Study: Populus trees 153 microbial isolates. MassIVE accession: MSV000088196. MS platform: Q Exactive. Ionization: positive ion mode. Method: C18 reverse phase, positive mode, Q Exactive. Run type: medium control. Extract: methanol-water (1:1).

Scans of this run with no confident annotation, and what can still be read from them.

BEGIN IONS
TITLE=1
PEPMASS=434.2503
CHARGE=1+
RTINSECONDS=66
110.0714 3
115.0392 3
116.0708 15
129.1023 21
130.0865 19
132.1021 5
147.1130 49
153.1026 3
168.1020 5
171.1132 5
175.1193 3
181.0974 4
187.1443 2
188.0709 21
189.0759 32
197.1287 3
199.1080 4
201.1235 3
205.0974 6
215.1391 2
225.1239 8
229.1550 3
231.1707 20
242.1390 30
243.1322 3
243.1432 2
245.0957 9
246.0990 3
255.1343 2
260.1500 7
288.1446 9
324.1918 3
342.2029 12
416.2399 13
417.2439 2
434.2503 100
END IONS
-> C19H36N3O8+; most likely C19H35N3O8 as [M+H]+. No structure assigned.
Peak assignments: 434.2503 C19H36N3O8+ precursor | 416.2399 C19H34N3O7+ (loss of H2O) | 342.2029 C16H28N3O5+ (loss of C3H8O3) | 324.1918 C16H26N3O4+ | 288.1446 C13H22NO6+ | 260.1500 C12H22NO5+ | 255.1343 C12H19N2O4+ | 242.1390 C12H20NO4+ | 231.1707 C11H23N2O3+ | 229.1550 C11H21N2O3+ | 225.1239 C11H17N2O3+ | 215.1391 C10H19N2O3+ | 205.0974 C11H13N2O2+ | 201.1235 C9H17N2O3+ | 199.1080 C9H15N2O3+ | 197.1287 C10H17N2O2+ | 189.0759 C8H13O5+ | 188.0709 C11H10NO2+ | 187.1443 C9H19N2O2+ | 181.0974 C9H13N2O2+ | 171.1132 C8H15N2O2+ | 168.1020 C9H14NO2+ | 153.1026 C8H13N2O+ | 147.1130 C6H15N2O2+ | 132.1021 C6H14NO2+ | 130.0865 C6H12NO2+ | 116.0708 C5H10NO2+ | 115.0392 C5H7O3+ | 110.0714 C5H8N3+

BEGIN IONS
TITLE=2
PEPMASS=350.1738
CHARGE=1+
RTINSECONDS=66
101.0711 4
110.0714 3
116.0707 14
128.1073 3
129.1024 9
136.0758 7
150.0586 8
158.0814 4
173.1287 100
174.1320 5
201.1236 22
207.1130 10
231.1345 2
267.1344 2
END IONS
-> C14H28N3O5S+; most likely C14H27N3O5S as [M+H]+. No structure assigned.
Peak assignments: 207.1130 C11H15N2O2+ | 201.1236 C9H17N2O3+ | 173.1287 C8H17N2O2+ | 158.0814 C7H12NO3+ | 150.0586 C5H12NO2S+ | 116.0707 C5H10NO2+ | 101.0711 C4H9N2O+
Possible structures for C14H27N3O5S [M+H]+ (probability): 0.15 Thr-Val-Met, CSCCC(NC(=O)C(NC(=O)C(N)C(C)O)C(C)C)C(=O)O | 0.85 not listed

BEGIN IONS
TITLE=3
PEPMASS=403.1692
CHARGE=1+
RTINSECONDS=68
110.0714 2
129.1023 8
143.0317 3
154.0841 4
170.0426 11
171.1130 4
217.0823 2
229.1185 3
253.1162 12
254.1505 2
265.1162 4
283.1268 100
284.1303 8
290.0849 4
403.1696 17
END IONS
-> C15H28N2NaO9+; most likely C15H28N2O9 as [M+Na]+. No structure assigned.
Peak assignments: 403.1696 C15H28N2NaO9+ precursor | 283.1268 C11H20N2NaO5+ | 265.1162 C11H18N2NaO4+ | 253.1162 C10H18N2NaO4+ | 171.1130 C8H15N2O2+ | 170.0426 C5H9NNaO4+

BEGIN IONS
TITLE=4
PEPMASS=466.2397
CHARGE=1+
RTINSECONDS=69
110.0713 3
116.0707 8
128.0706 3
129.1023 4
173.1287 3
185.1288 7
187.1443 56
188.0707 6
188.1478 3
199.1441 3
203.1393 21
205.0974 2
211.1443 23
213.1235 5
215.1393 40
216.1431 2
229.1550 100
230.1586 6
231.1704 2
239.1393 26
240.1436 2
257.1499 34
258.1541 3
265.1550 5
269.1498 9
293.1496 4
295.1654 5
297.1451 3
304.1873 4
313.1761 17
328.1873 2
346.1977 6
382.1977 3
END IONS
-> Tentative composition C19H36N3O10+.
Peak assignments: 346.1977 C15H28N3O6+ | 313.1761 C15H25N2O5+ | 269.1498 C13H21N2O4+ | 257.1499 C12H21N2O4+ | 239.1393 C12H19N2O3+ | 229.1550 C11H21N2O3+ | 215.1393 C10H19N2O3+ | 213.1235 C10H17N2O3+ | 211.1443 C11H19N2O2+ | 203.1393 C9H19N2O3+ | 188.0707 C11H10NO2+ | 187.1443 C9H19N2O2+ | 185.1288 C9H17N2O2+ | 116.0707 C5H10NO2+

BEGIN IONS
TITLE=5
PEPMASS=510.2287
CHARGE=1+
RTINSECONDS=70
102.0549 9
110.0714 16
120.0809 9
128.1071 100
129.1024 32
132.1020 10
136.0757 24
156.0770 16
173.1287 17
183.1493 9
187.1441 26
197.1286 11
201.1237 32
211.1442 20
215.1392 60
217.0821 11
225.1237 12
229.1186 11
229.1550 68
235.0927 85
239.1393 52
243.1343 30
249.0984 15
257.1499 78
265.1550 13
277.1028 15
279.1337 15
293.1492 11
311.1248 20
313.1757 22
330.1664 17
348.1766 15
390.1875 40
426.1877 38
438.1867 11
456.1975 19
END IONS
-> Tentative composition C20H36N3O12+.
Peak assignments: 456.1975 C20H30N3O9+ (loss of 3 H2O) | 438.1867 C20H28N3O8+ (loss of H8O4) | 426.1877 C19H28N3O8+ (loss of CH8O4) | 390.1875 C16H28N3O8+ | 348.1766 C14H26N3O7+ | 330.1664 C14H24N3O6+ | 313.1757 C15H25N2O5+ | 279.1337 C14H19N2O4+ | 277.1028 C10H17N2O7+ | 265.1550 C14H21N2O3+ | 257.1499 C12H21N2O4+ | 243.1343 C11H19N2O4+ | 239.1393 C12H19N2O3+ | 235.0927 C8H15N2O6+ | 229.1550 C11H21N2O3+ | 229.1186 C10H17N2O4+ | 225.1237 C11H17N2O3+ | 217.0821 C8H13N2O5+ | 215.1392 C10H19N2O3+ | 211.1442 C11H19N2O2+ | 201.1237 C9H17N2O3+ | 197.1286 C10H17N2O2+ | 187.1441 C9H19N2O2+ | 183.1493 C10H19N2O+ | 173.1287 C8H17N2O2+ | 156.0770 C6H10N3O2+ | 132.1020 C6H14NO2+ | 128.1071 C7H14NO+ | 110.0714 C5H8N3+ | 102.0549 C4H8NO2+

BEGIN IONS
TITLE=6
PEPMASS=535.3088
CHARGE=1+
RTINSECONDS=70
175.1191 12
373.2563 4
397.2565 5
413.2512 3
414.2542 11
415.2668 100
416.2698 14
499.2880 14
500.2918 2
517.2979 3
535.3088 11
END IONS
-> Tentative composition C22H43N6O9+. This ion alone may not settle the call.
Peak assignments: 535.3088 C22H43N6O9+ precursor | 499.2880 C22H39N6O7+ (loss of 2 H2O) | 397.2565 C18H33N6O4+ | 175.1191 C6H15N4O2+

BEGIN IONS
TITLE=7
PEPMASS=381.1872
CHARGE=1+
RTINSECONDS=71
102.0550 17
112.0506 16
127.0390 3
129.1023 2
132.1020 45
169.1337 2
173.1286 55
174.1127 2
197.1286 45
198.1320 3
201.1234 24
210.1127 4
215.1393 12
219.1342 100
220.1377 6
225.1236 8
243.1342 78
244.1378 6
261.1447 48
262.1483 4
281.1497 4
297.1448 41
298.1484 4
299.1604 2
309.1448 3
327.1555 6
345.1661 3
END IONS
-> C15H29N2O9+; most likely C15H28N2O9 as [M+H]+. No structure assigned.
Peak assignments: 327.1555 C15H23N2O6+ (loss of 3 H2O) | 297.1448 C14H21N2O5+ (loss of CH8O4) | 261.1447 C11H21N2O5+ | 243.1342 C11H19N2O4+ | 219.1342 C9H19N2O4+ | 215.1393 C10H19N2O3+ | 201.1234 C9H17N2O3+ | 197.1286 C10H17N2O2+ | 173.1286 C8H17N2O2+ | 132.1020 C6H14NO2+ | 102.0550 C4H8NO2+

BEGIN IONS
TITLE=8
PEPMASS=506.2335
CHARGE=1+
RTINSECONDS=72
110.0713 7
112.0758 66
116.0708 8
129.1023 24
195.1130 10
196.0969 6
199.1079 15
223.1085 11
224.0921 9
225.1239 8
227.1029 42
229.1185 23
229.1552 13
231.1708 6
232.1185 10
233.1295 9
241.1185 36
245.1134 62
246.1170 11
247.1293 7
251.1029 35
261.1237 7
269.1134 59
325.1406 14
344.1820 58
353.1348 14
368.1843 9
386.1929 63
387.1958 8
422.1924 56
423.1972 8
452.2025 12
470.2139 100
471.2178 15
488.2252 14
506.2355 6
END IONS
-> C21H36N3O11+; most likely C21H35N3O11 as [M+H]+. No structure assigned.
Peak assignments: 506.2355 C21H36N3O11+ precursor | 488.2252 C21H34N3O10+ (loss of H2O) | 470.2139 C21H32N3O9+ (loss of 2 H2O) | 452.2025 C21H30N3O8+ (loss of 3 H2O) | 422.1924 C20H28N3O7+ (loss of CH8O4) | 386.1929 C17H28N3O7+ | 344.1820 C15H26N3O6+ | 325.1406 C15H21N2O6+ | 269.1134 C12H17N2O5+ | 261.1237 C14H17N2O3+ | 251.1029 C12H15N2O4+ | 247.1293 C10H19N2O5+ | 245.1134 C10H17N2O5+ | 241.1185 C11H17N2O4+ | 233.1295 C13H17N2O2+ | 232.1185 C10H18NO5+ | 231.1708 C11H23N2O3+ | 229.1552 C11H21N2O3+ | 229.1185 C10H17N2O4+ | 227.1029 C10H15N2O4+ | 225.1239 C11H17N2O3+ | 224.0921 C11H14NO4+ | 223.1085 C11H15N2O3+ | 199.1079 C9H15N2O3+ | 196.0969 C10H14NO3+ | 195.1130 C10H15N2O2+ | 116.0708 C5H10NO2+ | 112.0758 C6H10NO+ | 110.0713 C5H8N3+

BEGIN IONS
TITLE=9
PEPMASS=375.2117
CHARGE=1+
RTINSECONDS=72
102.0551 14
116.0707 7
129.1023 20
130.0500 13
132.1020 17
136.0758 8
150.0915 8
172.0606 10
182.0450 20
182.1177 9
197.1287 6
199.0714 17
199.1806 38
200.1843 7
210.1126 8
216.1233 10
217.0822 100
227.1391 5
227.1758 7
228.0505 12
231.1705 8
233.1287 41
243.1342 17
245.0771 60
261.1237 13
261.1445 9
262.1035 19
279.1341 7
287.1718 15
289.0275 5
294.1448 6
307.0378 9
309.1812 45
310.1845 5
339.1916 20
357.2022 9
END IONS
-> C17H31N2O7+; most likely C17H30N2O7 as [M+H]+. No structure assigned. This scan alone may not settle the call.
Peak assignments: 357.2022 C17H29N2O6+ (loss of H2O) | 339.1916 C17H27N2O5+ (loss of 2 H2O) | 309.1812 C16H25N2O4+ (loss of CH6O3) | 279.1341 C14H19N2O4+ (loss of C3H12O3) | 261.1445 C11H21N2O5+ | 261.1237 C14H17N2O3+ | 245.0771 C9H13N2O6+ | 243.1342 C11H19N2O4+ | 231.1705 C11H23N2O3+ | 227.1758 C12H23N2O2+ | 227.1391 C11H19N2O3+ | 217.0822 C8H13N2O5+ | 216.1233 C10H18NO4+ | 210.1126 C11H16NO3+ | 199.1806 C11H23N2O+ | 199.0714 C8H11N2O4+ | 197.1287 C10H17N2O2+ | 182.1177 C10H16NO2+ | 182.0450 C8H8NO4+ | 172.0606 C7H10NO4+ | 150.0915 C9H12NO+ | 132.1020 C6H14NO2+ | 130.0500 C5H8NO3+ | 116.0707 C5H10NO2+ | 102.0551 C4H8NO2+

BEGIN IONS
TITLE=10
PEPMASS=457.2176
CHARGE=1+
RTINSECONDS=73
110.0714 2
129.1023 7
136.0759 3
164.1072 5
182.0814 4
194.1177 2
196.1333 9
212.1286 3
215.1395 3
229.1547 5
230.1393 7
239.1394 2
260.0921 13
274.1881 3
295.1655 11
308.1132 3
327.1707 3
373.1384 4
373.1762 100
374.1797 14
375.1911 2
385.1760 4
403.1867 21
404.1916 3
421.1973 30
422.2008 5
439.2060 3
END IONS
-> C21H33N2O9+; most likely C21H32N2O9 as [M+H]+. No structure assigned.
Peak assignments: 421.1973 C21H29N2O7+ (loss of 2 H2O) | 403.1867 C21H27N2O6+ (loss of 3 H2O) | 373.1762 C20H25N2O5+ (loss of CH8O4) | 295.1655 C15H23N2O4+ | 230.1393 C11H20NO4+ | 229.1547 C11H21N2O3+ | 196.1333 C11H18NO2+ | 182.0814 C9H12NO3+ | 164.1072 C10H14NO+

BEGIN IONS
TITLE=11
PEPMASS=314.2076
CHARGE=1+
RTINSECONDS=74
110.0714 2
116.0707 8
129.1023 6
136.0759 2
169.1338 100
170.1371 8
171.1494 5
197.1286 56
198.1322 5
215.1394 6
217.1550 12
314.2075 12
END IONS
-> [M+H]+ of C15H27N3O4; probably Pro-Val-Val, CC(C)C(NC(=O)C(NC(=O)C1CCCN1)C(C)C)C(=O)O or a near isomer. Likely class: Polypeptides.
Peak assignments: 314.2075 C15H28N3O4+ precursor | 217.1550 C10H21N2O3+ (loss of C5H7NO) | 215.1394 C10H19N2O3+ (loss of C5H9NO) | 197.1286 C10H17N2O2+ | 171.1494 C9H19N2O+ | 169.1338 C9H17N2O+ | 116.0707 C5H10NO2+
Possible structures for C15H27N3O4 [M+H]+ (probability): 0.78 Pro-Val-Val, CC(C)C(NC(=O)C(NC(=O)C1CCCN1)C(C)C)C(=O)O | 0.22 not listed

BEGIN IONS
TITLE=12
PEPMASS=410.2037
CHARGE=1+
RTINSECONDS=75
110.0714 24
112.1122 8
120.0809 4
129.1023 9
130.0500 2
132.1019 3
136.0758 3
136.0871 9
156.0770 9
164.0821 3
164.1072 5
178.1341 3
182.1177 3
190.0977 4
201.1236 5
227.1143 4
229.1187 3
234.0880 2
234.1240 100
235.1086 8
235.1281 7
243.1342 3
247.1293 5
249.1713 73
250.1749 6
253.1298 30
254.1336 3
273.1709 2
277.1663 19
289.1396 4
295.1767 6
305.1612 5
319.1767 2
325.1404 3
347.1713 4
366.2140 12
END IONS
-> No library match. Tentative formulas, best first: C18H28N5O6+, score 0.29. Mass differences fit CO2 to 366.2140. Low-mass fragments fit 156.0770 C6H10N3O2+, 112.1122 C7H14N+, 110.0714 C5H8N3+.

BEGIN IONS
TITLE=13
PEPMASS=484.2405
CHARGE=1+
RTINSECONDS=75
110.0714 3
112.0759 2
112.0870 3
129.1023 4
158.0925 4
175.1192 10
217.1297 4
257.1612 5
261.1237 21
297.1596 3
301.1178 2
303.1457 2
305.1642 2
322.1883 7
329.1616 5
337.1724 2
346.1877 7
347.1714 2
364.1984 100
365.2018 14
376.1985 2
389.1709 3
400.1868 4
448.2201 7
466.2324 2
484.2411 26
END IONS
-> Tentative composition C21H34N5O8+.
Peak assignments: 484.2411 C21H34N5O8+ precursor | 448.2201 C21H30N5O6+ (loss of 2 H2O) | 364.1984 C17H26N5O4+ | 322.1883 C15H24N5O3+ | 261.1237 C14H17N2O3+ | 257.1612 C11H21N4O3+ | 217.1297 C8H17N4O3+ | 175.1192 C6H15N4O2+

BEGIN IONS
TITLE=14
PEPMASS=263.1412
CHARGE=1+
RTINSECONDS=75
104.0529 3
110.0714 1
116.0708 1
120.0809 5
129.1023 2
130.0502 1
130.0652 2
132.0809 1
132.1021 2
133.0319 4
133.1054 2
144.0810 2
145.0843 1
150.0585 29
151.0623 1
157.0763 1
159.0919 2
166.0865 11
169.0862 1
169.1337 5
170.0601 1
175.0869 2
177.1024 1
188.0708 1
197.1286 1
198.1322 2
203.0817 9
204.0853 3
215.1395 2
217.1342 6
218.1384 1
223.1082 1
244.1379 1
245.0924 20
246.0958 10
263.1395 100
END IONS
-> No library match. No confident formula. Low-mass fragments fit 169.1337 C9H17N2O+, 159.0919 C10H11N2+, 144.0810 C10H10N+, 132.1021 C6H14NO2+.

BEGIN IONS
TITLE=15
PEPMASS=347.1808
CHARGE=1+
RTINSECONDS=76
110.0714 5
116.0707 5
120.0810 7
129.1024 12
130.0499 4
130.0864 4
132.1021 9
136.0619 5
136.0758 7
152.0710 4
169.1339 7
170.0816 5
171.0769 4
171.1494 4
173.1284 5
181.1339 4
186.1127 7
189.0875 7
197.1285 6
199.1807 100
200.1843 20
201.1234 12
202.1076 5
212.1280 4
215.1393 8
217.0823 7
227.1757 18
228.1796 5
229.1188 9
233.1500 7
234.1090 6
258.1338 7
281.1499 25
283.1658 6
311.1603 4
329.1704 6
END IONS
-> C15H27N2O7+; most likely C15H26N2O7 as [M+H]+. No structure assigned.
Peak assignments: 329.1704 C15H25N2O6+ (loss of H2O) | 311.1603 C15H23N2O5+ (loss of 2 H2O) | 283.1658 C14H23N2O4+ (loss of CH2O2 + H2O) | 281.1499 C14H21N2O4+ (loss of CH6O3) | 258.1338 C12H20NO5+ (loss of C3H7NO2) | 233.1500 C10H21N2O4+ | 229.1188 C10H17N2O4+ | 227.1757 C12H23N2O2+ | 217.0823 C8H13N2O5+ | 215.1393 C10H19N2O3+ | 202.1076 C9H16NO4+ | 201.1234 C9H17N2O3+ | 199.1807 C11H23N2O+ | 197.1285 C10H17N2O2+ | 189.0875 C7H13N2O4+ | 186.1127 C9H16NO3+ | 173.1284 C8H17N2O2+ | 171.1494 C9H19N2O+ | 171.0769 C7H11N2O3+ | 170.0816 C8H12NO3+ | 169.1339 C9H17N2O+ | 152.0710 C8H10NO2+ | 132.1021 C6H14NO2+ | 130.0499 C5H8NO3+ | 116.0707 C5H10NO2+

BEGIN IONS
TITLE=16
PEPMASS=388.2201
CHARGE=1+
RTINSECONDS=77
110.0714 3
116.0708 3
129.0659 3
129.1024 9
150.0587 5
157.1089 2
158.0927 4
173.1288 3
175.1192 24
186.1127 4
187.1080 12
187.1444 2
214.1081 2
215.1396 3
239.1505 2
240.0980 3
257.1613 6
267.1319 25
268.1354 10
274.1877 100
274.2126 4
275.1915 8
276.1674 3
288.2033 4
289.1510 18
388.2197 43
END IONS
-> C16H30N5O6+; most likely C16H29N5O6 as [M+H]+. No structure assigned.
Peak assignments: 388.2197 C16H30N5O6+ precursor | 289.1510 C11H21N4O5+ (loss of C5H9NO) | 288.2033 C12H26N5O3+ | 274.1877 C11H24N5O3+ | 267.1319 C11H17N5O3+• | 257.1613 C11H21N4O3+ | 187.1080 C8H15N2O3+ | 175.1192 C6H15N4O2+ | 158.0927 C6H12N3O2+
